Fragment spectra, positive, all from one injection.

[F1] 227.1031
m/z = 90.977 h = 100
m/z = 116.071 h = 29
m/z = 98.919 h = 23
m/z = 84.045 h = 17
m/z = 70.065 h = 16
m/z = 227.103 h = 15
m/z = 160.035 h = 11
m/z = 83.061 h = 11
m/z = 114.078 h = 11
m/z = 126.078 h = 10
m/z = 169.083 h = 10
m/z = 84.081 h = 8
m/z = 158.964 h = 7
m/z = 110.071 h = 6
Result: Best ion formula, uncertain: C10H15N2O4+. This scan alone may not settle the call. Much of the strong signal is not assigned to this ion. It comes off at 17 s.

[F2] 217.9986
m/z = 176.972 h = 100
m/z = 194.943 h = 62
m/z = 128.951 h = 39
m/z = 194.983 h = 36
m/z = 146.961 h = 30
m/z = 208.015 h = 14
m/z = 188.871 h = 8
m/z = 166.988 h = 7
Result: Likely inorganic or metal-containing ion. Estimated probability 0.80. It comes off at 7 s.

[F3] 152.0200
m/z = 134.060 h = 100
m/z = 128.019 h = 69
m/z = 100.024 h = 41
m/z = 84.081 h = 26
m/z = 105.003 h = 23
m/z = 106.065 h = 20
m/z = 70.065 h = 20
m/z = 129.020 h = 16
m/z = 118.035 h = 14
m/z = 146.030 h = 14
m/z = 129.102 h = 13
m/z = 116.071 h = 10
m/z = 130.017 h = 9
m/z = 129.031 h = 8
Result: Not annotated. It comes off at 18 s.

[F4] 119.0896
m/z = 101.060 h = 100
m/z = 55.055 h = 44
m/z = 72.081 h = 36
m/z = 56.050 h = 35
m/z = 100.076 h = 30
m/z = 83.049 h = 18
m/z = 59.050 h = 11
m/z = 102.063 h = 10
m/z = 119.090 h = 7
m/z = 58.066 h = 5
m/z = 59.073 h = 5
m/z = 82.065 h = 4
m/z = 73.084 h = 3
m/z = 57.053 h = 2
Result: Not annotated. It comes off at 18 s.

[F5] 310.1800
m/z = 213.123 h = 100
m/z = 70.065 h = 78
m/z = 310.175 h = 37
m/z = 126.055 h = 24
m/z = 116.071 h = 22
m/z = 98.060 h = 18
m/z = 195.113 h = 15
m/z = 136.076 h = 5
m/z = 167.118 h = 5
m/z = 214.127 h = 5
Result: Low-mass fragments fit 136.076 C8H10NO+, 126.055 C6H8NO2+, 116.071 C5H10NO2+, 98.060 C5H8NO+, 70.065 C4H8N+. Commonly read as 70.065 (proline immonium), though other structures fit. It comes off at 23 s.

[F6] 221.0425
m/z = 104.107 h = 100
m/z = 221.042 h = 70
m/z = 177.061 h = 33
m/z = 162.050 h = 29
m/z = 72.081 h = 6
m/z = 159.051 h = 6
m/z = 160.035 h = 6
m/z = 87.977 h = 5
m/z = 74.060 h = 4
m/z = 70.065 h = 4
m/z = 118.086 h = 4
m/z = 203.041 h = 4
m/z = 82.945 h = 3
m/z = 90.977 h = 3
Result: Low-mass fragments fit 72.081 C4H10N+. It comes off at 16 s.

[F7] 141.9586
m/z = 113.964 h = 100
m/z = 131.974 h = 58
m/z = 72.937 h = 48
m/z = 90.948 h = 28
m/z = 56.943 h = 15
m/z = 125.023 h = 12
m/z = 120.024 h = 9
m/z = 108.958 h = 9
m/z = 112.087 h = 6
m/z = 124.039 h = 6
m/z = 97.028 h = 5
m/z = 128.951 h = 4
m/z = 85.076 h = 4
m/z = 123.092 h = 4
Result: Likely inorganic or metal-containing ion. Estimated probability 0.80. It comes off at 26 s.

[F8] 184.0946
m/z = 125.021 h = 100 id = C4H6NaO3+ (loss of C3H9N)
m/z = 70.065 h = 27 id = C4H8N+
m/z = 184.095 h = 25 id = precursor
m/z = 167.082 h = 13
m/z = 69.034 h = 12 id = C4H5O+
m/z = 125.071 h = 12
m/z = 137.079 h = 10
m/z = 116.070 h = 7 id = C5H10NO2+ (loss of C2H5NaO)
m/z = 116.891 h = 5
m/z = 126.053 h = 5 id = C4H9NNaO2+ (loss of C3H6O)
m/z = 149.071 h = 5
m/z = 112.087 h = 5
m/z = 84.081 h = 5 id = C5H10N+
m/z = 142.948 h = 4
Result: Tentatively Carnitine, C[N+](C)(C)CC(O)CC(=O)O (C7H15NO3, [M+Na]+). Estimated probability 0.63. It comes off at 16 s.
Possible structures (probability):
Carnitine, C[N+](C)(C)CC(O)CC(=O)O as [M+Na]+ 63%
C[N+](C)(C)C(CO)CC(=O)[O-] as [M+Na]+ (in silico) 3%
other 34%

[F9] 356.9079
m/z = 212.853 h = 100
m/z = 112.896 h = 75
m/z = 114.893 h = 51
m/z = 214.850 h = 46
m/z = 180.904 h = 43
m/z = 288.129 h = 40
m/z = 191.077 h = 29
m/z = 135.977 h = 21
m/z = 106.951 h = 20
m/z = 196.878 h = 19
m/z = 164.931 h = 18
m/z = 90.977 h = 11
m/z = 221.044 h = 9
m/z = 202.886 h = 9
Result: Likely inorganic or metal-containing ion. Estimated probability 0.80. It comes off at 14 s.

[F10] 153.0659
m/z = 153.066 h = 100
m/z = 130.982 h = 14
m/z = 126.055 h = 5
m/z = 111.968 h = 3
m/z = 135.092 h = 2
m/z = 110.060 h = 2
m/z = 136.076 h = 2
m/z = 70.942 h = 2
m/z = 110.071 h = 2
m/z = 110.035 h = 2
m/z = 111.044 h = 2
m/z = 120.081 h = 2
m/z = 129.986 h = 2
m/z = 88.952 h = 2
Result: Ion C7H9N2O2+, likely [M+H]+ of C7H8N2O2; structure open. It comes off at 25 s.

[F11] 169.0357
m/z = 169.036 h = 100 id = precursor
m/z = 141.041 h = 24 id = C4H5N4O2+ (loss of CO)
m/z = 126.030 h = 22 id = C4H4N3O2+ (loss of HNCO)
m/z = 151.087 h = 12
m/z = 152.009 h = 7
m/z = 98.035 h = 4 id = C3H4N3O+ (loss of C2HNO2)
m/z = 123.092 h = 3
m/z = 69.045 h = 3 id = C3H5N2+ (loss of C2N2O3)
m/z = 144.041 h = 2
m/z = 99.019 h = 2 id = C3H3N2O2+ (loss of C2H2N2O)
m/z = 70.040 h = 2
m/z = 150.055 h = 1
m/z = 55.030 h = 1 id = C2H3N2+
m/z = 101.060 h = 1
Result: Likely Uric acid, O=c1[nH]c(=O)c2[nH]c(O)nc2[nH]1 (C5H4N4O3, [M+H]+). Likely class: Imidazopyrimidines. Estimated probability 0.86. It comes off at 21 s.
Possible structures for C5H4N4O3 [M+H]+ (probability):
Uric acid, O=c1[nH]c(=O)c2[nH]c(O)nc2[nH]1 86%
2,4-dihydro-1H-pyrazolo[4,3-d]pyrimidine-3,5,7-trione, O=c1[nH]c(=O)c2[nH][nH]c(=O)c2[nH]1 4%
other 10%

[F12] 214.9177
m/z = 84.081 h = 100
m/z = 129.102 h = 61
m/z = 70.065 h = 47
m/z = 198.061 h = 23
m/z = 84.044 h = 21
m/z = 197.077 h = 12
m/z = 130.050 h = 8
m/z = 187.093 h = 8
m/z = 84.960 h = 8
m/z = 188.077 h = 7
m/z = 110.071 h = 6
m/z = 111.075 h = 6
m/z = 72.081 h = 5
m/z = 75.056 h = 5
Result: Unknown. It comes off at 13 s.

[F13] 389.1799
m/z = 389.180 h = 100 id = precursor
m/z = 292.126 h = 39 id = C12H19N3NaO4+ (loss of C5H7NO)
m/z = 70.065 h = 28 id = C4H8N+
m/z = 195.074 h = 21 id = C7H12N2NaO3+
m/z = 86.097 h = 5 id = C5H12N+
m/z = 147.076 h = 4 id = C5H11N2O3+
m/z = 129.103 h = 4 id = C6H13N2O+
m/z = 138.053 h = 3 id = C5H9NNaO2+
m/z = 84.081 h = 3 id = C5H10N+
m/z = 130.050 h = 3 id = C5H8NO3+
m/z = 84.044 h = 2 id = C4H6NO+
m/z = 235.105 h = 2 id = C10H16N2NaO3+
m/z = 361.186 h = 2 id = C16H26N4NaO4+ (loss of CO)
m/z = 127.086 h = 2 id = C6H11N2O+
Result: [M+Na]+ of C17H26N4O5; a weak lead is NCC(=O)N1CCCC1C(=O)N1CCCC1C(=O)N1CCCC1C(=O)O or something close to it. Likely class: Polypeptides. Estimated probability 0.52. It comes off at 25 s.
Possible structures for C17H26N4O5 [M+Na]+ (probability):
NCC(=O)N1CCCC1C(=O)N1CCCC1C(=O)N1CCCC1C(=O)O 52%
other 48%

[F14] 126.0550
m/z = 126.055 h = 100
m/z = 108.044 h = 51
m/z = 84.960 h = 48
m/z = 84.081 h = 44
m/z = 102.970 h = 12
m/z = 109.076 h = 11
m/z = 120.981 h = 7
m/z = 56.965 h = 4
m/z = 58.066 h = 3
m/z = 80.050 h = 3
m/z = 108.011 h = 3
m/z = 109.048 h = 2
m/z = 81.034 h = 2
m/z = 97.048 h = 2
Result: Ion C6H8NO2+, likely [M+H]+ of C6H7NO2; structure open. It comes off at 19 s.

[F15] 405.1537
m/z = 405.154 h = 100 id = precursor
m/z = 70.065 h = 10 id = C4H8N+
m/z = 308.101 h = 9 id = C12H19KN3O4+ (loss of C5H7NO)
m/z = 129.102 h = 4 id = C6H13N2O+
m/z = 84.044 h = 2 id = C4H6NO+
m/z = 356.198 h = 2
m/z = 72.081 h = 1 id = C4H10N+
m/z = 264.175 h = 1
m/z = 244.129 h = 1 id = C10H18N3O4+
m/z = 127.087 h = 1 id = C6H11N2O+
m/z = 84.081 h = 1 id = C5H10N+
m/z = 147.076 h = 1 id = C5H11N2O3+
m/z = 86.096 h = 1 id = C5H12N+
m/z = 110.071 h = 1 id = C5H8N3+
Result: Best ion formula, uncertain: C17H26KN4O5+. Estimated probability 0.54. It comes off at 24 s.

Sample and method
Organism or sample type: Homo sapiens
MS platform: Q Exactive
Preparation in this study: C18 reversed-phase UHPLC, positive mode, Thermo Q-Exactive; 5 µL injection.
Time: 19:00
Method: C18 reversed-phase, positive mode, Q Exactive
Dataset: SEED - - part 1 Jan 2018
